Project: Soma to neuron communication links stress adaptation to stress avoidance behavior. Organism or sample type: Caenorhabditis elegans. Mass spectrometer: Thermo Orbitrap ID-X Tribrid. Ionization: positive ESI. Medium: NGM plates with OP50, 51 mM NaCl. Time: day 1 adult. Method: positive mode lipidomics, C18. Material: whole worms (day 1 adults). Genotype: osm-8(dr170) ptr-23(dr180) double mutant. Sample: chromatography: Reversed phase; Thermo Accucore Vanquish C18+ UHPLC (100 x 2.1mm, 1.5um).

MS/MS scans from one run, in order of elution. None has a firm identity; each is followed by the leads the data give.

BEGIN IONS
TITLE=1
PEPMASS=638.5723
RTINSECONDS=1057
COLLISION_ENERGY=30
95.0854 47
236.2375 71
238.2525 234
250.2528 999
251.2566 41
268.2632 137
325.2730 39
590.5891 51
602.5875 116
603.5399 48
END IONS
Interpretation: Ion formula probably C39H76NO5+. Likely class: Glycerolipids. The spectrum may be mixed.
Fragment ions: 268.2632: C17H34NO+ | 250.2528: C17H32N+ | 238.2525: C16H32N+ | 236.2375: C16H30N+ | 95.0854: C7H11+

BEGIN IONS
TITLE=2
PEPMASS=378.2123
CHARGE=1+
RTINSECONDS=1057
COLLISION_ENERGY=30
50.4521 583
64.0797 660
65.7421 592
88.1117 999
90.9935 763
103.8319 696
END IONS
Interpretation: Ion formula probably C17H32NO8+. A better scan would help confirm this. Much of the strong signal is not assigned to this ion.

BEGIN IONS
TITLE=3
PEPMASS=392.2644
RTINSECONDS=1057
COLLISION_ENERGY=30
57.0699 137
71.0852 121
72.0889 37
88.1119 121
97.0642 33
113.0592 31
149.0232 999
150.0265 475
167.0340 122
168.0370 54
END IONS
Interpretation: Ion formula probably C19H38NO7+. This ion alone may not settle the call. The spectrum may be mixed.
Fragment ions: 167.0340: C8H7O4+ | 149.0232: C8H5O3+ | 88.1119: C5H14N+ | 71.0852: C5H11+ | 57.0699: C4H9+

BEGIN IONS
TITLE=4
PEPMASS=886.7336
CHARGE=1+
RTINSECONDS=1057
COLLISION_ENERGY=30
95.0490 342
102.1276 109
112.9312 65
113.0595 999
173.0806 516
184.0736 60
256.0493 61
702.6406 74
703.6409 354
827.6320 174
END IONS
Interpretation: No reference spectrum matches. No formula scored well. Low-mass fragments fit 173.0806 C8H13O4+, 113.0595 C6H9O2+, 102.1276 C6H16N+, 95.0490 C6H7O+.

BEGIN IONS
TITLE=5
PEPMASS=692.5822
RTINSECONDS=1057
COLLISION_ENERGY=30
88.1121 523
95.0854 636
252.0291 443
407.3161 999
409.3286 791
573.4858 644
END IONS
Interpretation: Ion formula probably C42H78NO6+.
Fragment ions: 573.4858: C37H65O4+ | 407.3161: C25H43O4+ | 95.0854: C7H11+

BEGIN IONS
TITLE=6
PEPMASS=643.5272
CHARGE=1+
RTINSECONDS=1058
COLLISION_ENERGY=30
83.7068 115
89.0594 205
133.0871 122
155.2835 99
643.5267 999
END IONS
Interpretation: Ion formula probably C39H72NaO5+. This ion alone may not settle the call.

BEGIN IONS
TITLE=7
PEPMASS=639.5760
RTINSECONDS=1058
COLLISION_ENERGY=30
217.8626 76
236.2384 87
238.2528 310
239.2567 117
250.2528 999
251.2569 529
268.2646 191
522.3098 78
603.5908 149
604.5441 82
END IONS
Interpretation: Ion formula probably C39H76NO5+. The selected precursor is its M+1 isotope peak. The spectrum may be mixed.

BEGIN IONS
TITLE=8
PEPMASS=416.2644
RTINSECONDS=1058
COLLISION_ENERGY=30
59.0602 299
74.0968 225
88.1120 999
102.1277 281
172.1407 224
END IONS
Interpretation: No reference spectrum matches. No formula scored well. Low-mass fragments fit 102.1277 C6H16N+, 88.1120 C5H14N+, 59.0602 C2H7N2+. The spectrum may be mixed.
